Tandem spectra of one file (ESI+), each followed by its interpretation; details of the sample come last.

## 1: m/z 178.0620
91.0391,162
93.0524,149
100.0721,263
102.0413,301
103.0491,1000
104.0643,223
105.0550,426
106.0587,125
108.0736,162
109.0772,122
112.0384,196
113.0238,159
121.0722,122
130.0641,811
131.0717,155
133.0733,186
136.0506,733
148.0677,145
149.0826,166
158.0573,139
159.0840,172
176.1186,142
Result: Neutral losses: C2H2O to 136.0506. By mass alone: 113.0238 C5H5O3+. Observed at 4.3 min.

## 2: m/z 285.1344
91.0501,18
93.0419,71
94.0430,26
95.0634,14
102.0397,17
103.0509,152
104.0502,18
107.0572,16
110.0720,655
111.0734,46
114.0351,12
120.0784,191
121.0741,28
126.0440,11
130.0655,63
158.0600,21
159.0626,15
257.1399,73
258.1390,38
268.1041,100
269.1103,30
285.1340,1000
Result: Tentative composition C15H17N4O2+. Class: Carboxylic acids and derivatives. (p = 0.86). Observed at 4.4 min.
Structure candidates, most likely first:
- Phe-his, NC(Cc1ccccc1)C(=O)NC(Cc1cnc[nH]1)C(=O)O as [M+H-H2O]+ (0.30)
- CYCLO(-HIS-PHE), O=C1NC(Cc2cnc[nH]2)C(=O)NC1Cc1ccccc1 as [M+H]+ (0.30)
- other (0.40)
Fragment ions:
- 285.1340: precursor
- 268.1041: C15H14N3O2+ loss of NH3
- 257.1399: C14H17N4O+ loss of CO
- 130.0655: C9H8N+ loss of C6H9N3O2
- 121.0741: C7H9N2+ loss of C8H8N2O2
- 120.0784: C8H10N+ loss of C7H7N3O2
- 103.0509: C3H7N2O2+ loss of C12H10N2

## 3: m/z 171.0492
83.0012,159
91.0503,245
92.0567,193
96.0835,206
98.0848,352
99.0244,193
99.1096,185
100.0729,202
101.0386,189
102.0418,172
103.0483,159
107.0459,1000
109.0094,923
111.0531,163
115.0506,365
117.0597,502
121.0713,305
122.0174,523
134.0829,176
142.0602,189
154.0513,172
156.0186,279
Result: By mass alone: 103.0483 C3H7N2O2+. Observed at 4.4 min.

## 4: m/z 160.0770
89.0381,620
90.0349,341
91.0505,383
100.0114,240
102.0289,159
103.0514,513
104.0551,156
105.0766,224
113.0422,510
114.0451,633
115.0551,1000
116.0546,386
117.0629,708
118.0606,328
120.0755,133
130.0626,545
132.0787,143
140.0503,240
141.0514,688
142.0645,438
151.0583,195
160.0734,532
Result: Ion C10H10NO+, likely [M+H]+ of C10H9NO; structure open. Some main peaks are unassigned, so the spectrum may be mixed. Observed at 4.5 min.

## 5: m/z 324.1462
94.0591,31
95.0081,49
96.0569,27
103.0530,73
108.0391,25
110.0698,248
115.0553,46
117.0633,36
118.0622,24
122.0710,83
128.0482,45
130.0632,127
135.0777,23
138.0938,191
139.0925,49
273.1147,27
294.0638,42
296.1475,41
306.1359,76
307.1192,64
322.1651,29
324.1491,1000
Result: Neutral losses: NH3 to 307.1192, H2O to 306.1359, CO to 296.1475. Observed at 4.5 min.

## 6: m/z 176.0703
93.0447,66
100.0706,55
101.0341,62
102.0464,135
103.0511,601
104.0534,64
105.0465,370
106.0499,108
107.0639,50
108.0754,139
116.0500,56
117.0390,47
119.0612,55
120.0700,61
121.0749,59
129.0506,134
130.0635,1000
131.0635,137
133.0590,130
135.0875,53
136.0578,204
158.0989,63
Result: Ion C10H10NO2+, likely [M+H]+ of C10H9NO2; structure open. Some main peaks are unassigned, so the spectrum may be mixed. Observed at 4.5 min.

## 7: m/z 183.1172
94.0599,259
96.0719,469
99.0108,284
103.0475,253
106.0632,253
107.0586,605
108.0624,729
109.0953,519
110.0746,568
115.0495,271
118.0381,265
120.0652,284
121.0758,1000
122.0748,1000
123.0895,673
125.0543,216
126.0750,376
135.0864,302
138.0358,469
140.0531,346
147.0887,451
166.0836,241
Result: No annotation. Observed at 4.6 min.

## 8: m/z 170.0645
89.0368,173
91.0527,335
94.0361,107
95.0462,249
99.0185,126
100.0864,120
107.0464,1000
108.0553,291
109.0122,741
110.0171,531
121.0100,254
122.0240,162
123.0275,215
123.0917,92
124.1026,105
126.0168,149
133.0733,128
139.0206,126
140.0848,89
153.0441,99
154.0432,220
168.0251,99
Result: Neutral losses: CH5N to 139.0206. Observed at 4.6 min.

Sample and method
Species: Bacillus tequilensis
Mass spectrometer: micrOTOF-Q II
Preparation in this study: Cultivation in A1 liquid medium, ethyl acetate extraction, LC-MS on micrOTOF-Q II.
Study design: Marine bacteria isolated from Brazilian waters were grown in A1 liquid medium and extracted with ethyl acetate. The design compares different isolates against a medium-only control.
This injection: strain: BRB-191; extract: ethyl acetate; material: bacterial culture extract; method: micrOTOF-Q II; medium: A1 liquid medium
Dataset: Marine Bacteria from Sao / Brazil
